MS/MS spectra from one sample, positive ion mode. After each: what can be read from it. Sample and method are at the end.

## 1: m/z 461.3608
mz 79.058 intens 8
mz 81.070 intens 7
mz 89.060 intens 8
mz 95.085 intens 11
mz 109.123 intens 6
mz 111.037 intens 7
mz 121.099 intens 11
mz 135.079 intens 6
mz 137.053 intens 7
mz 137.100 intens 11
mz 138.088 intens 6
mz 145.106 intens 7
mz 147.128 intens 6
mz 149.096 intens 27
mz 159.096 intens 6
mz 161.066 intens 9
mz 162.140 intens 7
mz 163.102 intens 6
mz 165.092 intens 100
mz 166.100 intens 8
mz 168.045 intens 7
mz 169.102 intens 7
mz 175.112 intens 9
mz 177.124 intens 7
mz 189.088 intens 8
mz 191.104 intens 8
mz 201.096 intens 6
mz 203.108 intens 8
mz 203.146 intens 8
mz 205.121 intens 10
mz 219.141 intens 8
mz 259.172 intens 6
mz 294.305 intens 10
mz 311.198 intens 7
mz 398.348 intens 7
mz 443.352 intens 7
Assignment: Ion C29H49O4+, likely [M+H]+ of C29H48O4; structure open. Confidence 0.76. Observed at 275 s.
Ranked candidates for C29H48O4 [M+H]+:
- 13'-carboxy-alpha-tocopherol, Cc1c(C)c2c(c(C)c1O)CCC(C)(CCCC(C)CCCC(C)CCCC(C)C(=O)O)O2: 0.40
- something else: 0.60
Peak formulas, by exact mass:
- 81.070: C6H9+
- 95.085: C7H11+
- 149.096: C10H13O+
- 165.092: C10H13O2+
- 169.102: C13H13+
- 175.112: C12H15O+
- 203.108: C13H15O2+
- 259.172: C17H23O2+
- 443.352: C29H47O3+ (H2O lost)

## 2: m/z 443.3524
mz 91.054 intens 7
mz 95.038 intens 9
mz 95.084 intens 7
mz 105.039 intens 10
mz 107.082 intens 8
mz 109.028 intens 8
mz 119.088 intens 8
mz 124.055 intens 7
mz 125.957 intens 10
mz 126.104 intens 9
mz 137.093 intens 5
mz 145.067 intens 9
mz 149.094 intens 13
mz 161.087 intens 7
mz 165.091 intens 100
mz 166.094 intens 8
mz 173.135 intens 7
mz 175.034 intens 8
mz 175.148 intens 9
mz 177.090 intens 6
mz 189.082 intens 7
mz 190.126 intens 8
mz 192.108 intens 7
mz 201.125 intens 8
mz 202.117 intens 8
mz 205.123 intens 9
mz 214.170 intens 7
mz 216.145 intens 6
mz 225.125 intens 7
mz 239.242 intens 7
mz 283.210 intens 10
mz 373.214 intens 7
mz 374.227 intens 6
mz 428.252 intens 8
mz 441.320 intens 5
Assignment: Tentative composition C29H47O3+. Class: Prenol lipids. Confidence 0.80. Observed at 331 s.
Ranked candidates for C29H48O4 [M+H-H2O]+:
- 13'-carboxy-alpha-tocopherol, Cc1c(C)c2c(c(C)c1O)CCC(C)(CCCC(C)CCCC(C)CCCC(C)C(=O)O)O2: 0.30
- something else: 0.70
Peak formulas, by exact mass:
- 91.054: C7H7+
- 109.028: C6H5O2+
- 165.091: C10H13O2+
- 175.148: C13H19+
- 177.090: C11H13O2+
- 205.123: C13H17O2+

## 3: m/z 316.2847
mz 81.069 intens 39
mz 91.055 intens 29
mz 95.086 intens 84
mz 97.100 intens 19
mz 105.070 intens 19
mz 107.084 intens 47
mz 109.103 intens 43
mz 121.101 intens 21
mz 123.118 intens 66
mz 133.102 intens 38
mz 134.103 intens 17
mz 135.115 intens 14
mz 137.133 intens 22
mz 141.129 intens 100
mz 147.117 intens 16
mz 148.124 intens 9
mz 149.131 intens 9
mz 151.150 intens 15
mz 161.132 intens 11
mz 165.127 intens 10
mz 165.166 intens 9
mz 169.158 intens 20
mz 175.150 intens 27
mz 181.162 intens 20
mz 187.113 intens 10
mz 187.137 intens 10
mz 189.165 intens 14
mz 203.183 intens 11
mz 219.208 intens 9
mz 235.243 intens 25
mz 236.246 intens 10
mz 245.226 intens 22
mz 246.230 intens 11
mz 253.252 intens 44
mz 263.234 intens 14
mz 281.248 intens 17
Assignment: Ion C18H38NO3+, likely [M+NH4]+ of C18H34O3; structure open. Class: Fatty Acyls. Confidence 0.95. Observed at 283 s.
Ranked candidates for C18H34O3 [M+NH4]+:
- 10-Oxooctadecanoic acid, CCCCCCCCC(=O)CCCCCCCCC(=O)O: 0.48
- 9-Oxooctadecanoic acid, CCCCCCCCCC(=O)CCCCCCCC(=O)O: 0.03
- something else: 0.49
Peak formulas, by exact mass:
- 81.069: C6H9+
- 91.055: C7H7+
- 95.086: C7H11+
- 105.070: C8H9+
- 121.101: C9H13+
- 123.118: C9H15+
- 133.102: C10H13+
- 137.133: C10H17+
- 147.117: C11H15+
- 161.132: C12H17+
- 235.243: C17H31+ (CH7NO3 lost)
- 245.226: C18H29+ (H9NO3 lost)
- 253.252: C17H33O+ (CH5NO2 lost)
- 281.248: C18H33O2+ (H2O + NH3 lost)

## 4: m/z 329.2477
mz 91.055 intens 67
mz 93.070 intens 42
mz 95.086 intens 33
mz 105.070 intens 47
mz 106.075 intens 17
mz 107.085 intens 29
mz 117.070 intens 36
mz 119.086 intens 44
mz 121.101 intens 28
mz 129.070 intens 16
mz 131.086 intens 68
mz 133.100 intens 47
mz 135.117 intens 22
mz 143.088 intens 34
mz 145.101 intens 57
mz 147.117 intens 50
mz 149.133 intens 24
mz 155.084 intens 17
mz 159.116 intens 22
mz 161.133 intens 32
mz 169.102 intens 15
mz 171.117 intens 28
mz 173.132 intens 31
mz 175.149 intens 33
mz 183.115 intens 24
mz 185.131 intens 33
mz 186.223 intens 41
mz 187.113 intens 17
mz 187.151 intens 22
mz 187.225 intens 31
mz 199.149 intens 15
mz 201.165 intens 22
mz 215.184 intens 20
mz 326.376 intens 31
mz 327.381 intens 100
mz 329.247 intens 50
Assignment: Ion formula C22H33O2+; adduct and structure open. Confidence 1.00. Observed at 329 s.
Peak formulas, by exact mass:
- 91.055: C7H7+
- 93.070: C7H9+
- 95.086: C7H11+
- 105.070: C8H9+
- 107.085: C8H11+
- 117.070: C9H9+
- 119.086: C9H11+
- 121.101: C9H13+
- 129.070: C10H9+
- 131.086: C10H11+
- 133.100: C10H13+
- 135.117: C10H15+
- 145.101: C11H13+
- 147.117: C11H15+
- 149.133: C11H17+
- 159.116: C12H15+
- 161.133: C12H17+
- 169.102: C13H13+
- 171.117: C13H15+
- 173.132: C13H17+
- 175.149: C13H19+
- 187.113: C13H15O+
- 199.149: C15H19+
- 201.165: C15H21+
- 329.247: precursor

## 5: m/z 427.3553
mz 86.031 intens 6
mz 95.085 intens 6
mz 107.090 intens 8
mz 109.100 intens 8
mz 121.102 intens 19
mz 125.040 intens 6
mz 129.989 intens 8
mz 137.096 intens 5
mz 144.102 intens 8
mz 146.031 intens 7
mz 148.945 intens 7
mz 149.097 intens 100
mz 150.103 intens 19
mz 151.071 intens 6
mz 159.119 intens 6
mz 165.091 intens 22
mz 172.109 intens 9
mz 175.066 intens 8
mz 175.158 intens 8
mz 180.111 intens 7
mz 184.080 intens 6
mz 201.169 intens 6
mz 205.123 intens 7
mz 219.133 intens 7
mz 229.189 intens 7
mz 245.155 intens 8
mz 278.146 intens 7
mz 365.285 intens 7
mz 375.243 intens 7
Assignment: Ion C29H47O2+, likely [M+H]+ of C29H46O2; structure open. Confidence 0.77. Observed at 265 s.
Ranked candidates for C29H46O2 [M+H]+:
- Cholesta-3,5-dien-3-ol acetate, CC(=O)OC1=CC2=CCC3C(CCC4(C)C(C(C)CCCC(C)C)CCC34)C2(C)CC1: 0.40
- CC(C)=CCCC(C)=CCCC(C)CCCC1(C)CCc2c(C)c(O)c(C)c(C)c2O1: 0.04
- something else: 0.56
Peak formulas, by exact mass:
- 95.085: C7H11+
- 121.102: C9H13+
- 137.096: C9H13O+
- 149.097: C10H13O+
- 165.091: C10H13O2+
- 205.123: C13H17O2+
- 245.155: C16H21O2+
- 365.285: C26H37O+ (C3H10O lost)

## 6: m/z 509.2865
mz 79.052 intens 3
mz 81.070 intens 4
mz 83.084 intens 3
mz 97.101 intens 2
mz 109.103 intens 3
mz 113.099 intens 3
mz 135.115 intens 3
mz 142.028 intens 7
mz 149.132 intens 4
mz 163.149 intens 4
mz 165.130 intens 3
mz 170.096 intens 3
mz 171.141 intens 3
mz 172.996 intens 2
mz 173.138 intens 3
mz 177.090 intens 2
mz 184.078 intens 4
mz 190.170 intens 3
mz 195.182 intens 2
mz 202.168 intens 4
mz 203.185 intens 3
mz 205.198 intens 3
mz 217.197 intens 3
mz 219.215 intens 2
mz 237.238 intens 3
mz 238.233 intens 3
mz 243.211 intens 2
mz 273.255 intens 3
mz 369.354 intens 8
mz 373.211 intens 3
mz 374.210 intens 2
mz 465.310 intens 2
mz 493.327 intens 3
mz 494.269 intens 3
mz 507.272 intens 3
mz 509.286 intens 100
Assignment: Tentative composition C29H42NaO6+. A better scan would help confirm this. Observed at 326 s.

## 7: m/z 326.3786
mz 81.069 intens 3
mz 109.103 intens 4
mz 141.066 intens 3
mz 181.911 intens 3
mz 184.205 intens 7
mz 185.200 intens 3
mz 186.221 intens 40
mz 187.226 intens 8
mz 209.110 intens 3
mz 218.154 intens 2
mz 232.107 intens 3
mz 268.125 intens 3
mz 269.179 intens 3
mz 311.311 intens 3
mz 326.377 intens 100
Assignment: Likely Didecyl-dimethylammonium, CCCCCCCCCC[N+](C)(C)CCCCCCCCCC or a close isomer (C22H48N, [M]+). Class: Organonitrogen compounds. Confidence 0.82. Observed at 321 s.
Ranked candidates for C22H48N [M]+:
- Didecyl-dimethylammonium, CCCCCCCCCC[N+](C)(C)CCCCCCCCCC: 0.34
- something else: 0.66
Peak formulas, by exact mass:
- 186.221: C12H28N+
- 326.377: precursor

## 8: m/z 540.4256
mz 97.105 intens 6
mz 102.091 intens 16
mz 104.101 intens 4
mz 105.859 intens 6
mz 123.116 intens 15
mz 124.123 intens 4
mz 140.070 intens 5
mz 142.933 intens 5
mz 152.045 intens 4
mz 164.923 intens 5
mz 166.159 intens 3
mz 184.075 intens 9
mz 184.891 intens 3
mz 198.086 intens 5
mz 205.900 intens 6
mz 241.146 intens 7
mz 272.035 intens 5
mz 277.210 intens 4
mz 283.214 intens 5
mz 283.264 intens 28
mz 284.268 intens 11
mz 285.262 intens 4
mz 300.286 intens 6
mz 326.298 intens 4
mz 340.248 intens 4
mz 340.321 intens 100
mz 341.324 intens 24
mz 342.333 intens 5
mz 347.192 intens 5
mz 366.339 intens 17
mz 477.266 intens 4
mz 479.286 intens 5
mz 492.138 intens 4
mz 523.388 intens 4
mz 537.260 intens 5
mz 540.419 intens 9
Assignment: Ion C31H58NO6+, likely [M+H]+ of C31H57NO6; structure open. Class: Fatty Acyls. Confidence 0.77. Observed at 313 s.
Ranked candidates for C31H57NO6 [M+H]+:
- CCCCCCCCCCCCCCCC(=O)OCCN1C(C)(C)CC(OC(=O)CCC(=O)O)CC1(C)C (in silico): 0.23
- something else: 0.77
Peak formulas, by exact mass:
- 102.091: C5H12NO+
- 184.075: C12H10NO+
- 283.264: C18H35O2+
- 340.248: C19H34NO4+
- 340.321: C21H42NO2+
- 366.339: C23H44NO2+

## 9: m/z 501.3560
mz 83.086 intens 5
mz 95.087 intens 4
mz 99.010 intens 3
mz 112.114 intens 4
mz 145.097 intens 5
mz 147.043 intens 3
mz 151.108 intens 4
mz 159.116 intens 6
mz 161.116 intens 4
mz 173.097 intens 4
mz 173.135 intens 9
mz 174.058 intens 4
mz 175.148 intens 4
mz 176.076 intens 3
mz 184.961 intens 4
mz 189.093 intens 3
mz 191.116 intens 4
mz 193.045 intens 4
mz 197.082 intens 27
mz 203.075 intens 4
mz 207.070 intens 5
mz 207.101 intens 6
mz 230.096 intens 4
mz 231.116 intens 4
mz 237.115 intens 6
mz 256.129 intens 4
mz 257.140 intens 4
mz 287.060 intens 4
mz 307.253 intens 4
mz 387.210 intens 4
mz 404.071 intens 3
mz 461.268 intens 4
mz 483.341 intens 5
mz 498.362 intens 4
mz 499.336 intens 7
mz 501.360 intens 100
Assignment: Tentative composition C31H49O5+. A better scan would help confirm this. Observed at 328 s.

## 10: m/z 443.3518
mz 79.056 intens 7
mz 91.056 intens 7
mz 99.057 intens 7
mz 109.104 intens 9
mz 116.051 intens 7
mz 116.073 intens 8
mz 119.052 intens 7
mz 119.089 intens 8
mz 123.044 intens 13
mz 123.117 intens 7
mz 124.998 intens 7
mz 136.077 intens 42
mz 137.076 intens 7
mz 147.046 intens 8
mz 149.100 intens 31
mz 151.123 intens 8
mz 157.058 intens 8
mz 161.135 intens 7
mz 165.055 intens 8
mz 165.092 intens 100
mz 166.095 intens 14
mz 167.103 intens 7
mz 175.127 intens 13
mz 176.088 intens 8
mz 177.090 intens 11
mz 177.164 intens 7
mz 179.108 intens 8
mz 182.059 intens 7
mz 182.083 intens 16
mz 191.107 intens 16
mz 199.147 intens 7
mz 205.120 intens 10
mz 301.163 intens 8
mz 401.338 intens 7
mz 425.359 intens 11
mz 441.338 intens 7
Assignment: Tentative composition C29H47O3+. Observed at 277 s.

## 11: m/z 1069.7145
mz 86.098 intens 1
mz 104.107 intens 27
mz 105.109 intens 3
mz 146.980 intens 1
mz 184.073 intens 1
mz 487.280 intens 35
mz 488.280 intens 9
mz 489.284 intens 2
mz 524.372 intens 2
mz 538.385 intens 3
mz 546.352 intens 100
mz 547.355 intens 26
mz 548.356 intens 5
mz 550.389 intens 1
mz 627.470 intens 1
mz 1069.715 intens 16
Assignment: Ion formula C52H108N2NaO14P2+; adduct and structure open. Much of the strong signal is not assigned to this ion. Observed at 259 s.

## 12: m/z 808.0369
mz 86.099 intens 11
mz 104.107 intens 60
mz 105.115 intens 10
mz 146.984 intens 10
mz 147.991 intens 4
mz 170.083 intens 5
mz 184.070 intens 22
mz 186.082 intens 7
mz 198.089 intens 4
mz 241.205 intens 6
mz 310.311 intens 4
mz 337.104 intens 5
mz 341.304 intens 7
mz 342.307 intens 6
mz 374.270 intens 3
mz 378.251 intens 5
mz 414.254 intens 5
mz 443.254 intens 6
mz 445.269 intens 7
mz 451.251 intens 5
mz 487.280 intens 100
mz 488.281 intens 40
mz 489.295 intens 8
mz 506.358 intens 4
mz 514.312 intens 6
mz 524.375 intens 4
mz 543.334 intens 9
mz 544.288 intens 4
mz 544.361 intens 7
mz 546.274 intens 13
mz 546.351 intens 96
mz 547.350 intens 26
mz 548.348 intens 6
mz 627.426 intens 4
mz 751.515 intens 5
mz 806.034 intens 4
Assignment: Small ions: 105.115 C3H13N4+, 104.107 C5H14NO+. Formula: undetermined. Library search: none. Observed at 259 s.

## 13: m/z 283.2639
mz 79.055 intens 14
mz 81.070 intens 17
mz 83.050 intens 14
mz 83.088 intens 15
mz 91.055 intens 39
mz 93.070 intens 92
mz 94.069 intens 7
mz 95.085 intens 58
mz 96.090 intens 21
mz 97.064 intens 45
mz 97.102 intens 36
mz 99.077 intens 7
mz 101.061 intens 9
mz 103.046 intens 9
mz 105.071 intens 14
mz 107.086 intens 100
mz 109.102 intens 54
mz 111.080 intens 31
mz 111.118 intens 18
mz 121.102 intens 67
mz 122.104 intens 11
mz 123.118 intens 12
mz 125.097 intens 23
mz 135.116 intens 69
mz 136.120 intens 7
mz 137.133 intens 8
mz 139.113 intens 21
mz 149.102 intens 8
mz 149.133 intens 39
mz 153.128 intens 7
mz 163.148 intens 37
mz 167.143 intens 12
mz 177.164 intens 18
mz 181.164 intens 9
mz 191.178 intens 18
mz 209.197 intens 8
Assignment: Ion C18H35O2+, likely [M+H]+ of C18H34O2; structure open. Class: Fatty Acyls. Confidence 0.86. Observed at 266 s.
Peak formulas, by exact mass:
- 79.055: C6H7+
- 81.070: C6H9+
- 83.050: C5H7O+
- 91.055: C7H7+
- 93.070: C7H9+
- 95.085: C7H11+
- 97.064: C6H9O+
- 97.102: C7H13+
- 101.061: C5H9O2+
- 105.071: C8H9+
- 107.086: C8H11+
- 109.102: C8H13+
- 111.080: C7H11O+
- 111.118: C8H15+
- 121.102: C9H13+
- 125.097: C8H13O+
- 135.116: C10H15+
- 137.133: C10H17+
- 149.133: C11H17+
- 153.128: C10H17O+
- 167.143: C11H19O+

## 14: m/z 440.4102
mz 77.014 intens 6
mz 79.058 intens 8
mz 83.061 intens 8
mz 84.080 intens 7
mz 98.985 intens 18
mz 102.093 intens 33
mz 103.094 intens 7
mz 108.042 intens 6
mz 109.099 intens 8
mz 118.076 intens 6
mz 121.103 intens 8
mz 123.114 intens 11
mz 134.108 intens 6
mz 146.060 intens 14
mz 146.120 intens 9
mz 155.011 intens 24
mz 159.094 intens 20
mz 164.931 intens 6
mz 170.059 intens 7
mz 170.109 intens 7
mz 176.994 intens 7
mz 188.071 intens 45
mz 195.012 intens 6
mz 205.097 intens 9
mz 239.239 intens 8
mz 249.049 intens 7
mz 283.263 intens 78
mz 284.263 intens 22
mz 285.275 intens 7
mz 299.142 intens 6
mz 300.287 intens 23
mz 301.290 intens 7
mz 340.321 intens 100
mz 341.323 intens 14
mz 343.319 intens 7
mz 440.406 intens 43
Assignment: Tentative composition C27H54NO3+. Confidence 0.56. Observed at 305 s.
Peak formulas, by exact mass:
- 84.080: C5H10N+
- 102.093: C5H12NO+
- 239.239: C16H31O+
- 283.263: C18H35O2+
- 340.321: C21H42NO2+

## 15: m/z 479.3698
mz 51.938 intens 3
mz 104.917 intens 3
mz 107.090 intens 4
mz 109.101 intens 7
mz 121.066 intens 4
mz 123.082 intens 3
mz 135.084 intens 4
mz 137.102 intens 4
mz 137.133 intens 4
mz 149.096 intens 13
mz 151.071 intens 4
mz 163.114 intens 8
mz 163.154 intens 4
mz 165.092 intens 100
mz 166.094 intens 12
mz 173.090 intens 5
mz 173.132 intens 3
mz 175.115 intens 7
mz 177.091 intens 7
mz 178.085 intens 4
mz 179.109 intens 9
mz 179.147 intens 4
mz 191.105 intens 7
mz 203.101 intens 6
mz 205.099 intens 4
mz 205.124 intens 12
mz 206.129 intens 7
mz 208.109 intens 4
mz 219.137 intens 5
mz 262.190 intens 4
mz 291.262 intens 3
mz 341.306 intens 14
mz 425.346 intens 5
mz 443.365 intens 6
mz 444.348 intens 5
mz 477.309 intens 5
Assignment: Ion C29H51O5+, likely [M+H]+ of C29H50O5; structure open. A better scan would help confirm this. Confidence 0.74. Observed at 278 s.
Ranked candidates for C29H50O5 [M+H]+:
- Cc1c(C)c2c(c(C)c1O)CCC(C)(CCCC(C)CCCC(C)(O)CCC(O)C(C)(C)O)O2: 0.17
- Cc1c(C)c2c(c(C)c1O)CCC(C)(CCCC(CO)CCCC(CO)CCCC(C)CO)O2: 0.07
- CCC(O)C(O)CCC(C)(O)CCCC(C)CCCC1(C)CCc2c(C)c(O)c(C)c(C)c2O1: 0.05
- something else: 0.71
Peak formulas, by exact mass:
- 109.101: C8H13+
- 149.096: C10H13O+
- 165.092: C10H13O2+
- 177.091: C11H13O2+
- 341.306: C21H41O3+

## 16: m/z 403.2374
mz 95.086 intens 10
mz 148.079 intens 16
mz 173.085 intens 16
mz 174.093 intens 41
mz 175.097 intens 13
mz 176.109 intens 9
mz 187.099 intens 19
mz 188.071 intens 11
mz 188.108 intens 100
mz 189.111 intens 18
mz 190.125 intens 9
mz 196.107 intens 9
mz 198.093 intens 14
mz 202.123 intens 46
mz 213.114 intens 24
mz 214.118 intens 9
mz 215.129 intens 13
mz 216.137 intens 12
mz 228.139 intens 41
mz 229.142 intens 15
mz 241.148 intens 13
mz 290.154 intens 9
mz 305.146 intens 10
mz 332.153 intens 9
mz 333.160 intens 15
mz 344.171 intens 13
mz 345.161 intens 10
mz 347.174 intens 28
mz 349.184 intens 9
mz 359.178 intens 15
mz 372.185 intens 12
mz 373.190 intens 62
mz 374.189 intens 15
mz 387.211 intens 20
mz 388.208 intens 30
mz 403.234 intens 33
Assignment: Small ions: 95.086 C7H11+. Tentative formulas, best first: C26H31N2O2+, score 0.46. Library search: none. Observed at 298 s.

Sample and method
Source: Mus musculus
Acquired on: impact
Run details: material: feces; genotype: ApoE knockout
Title: ApoE-Knockout Mice Hypoxia Antibiotics
Tags: Fecal, Mouse, Hypoxia
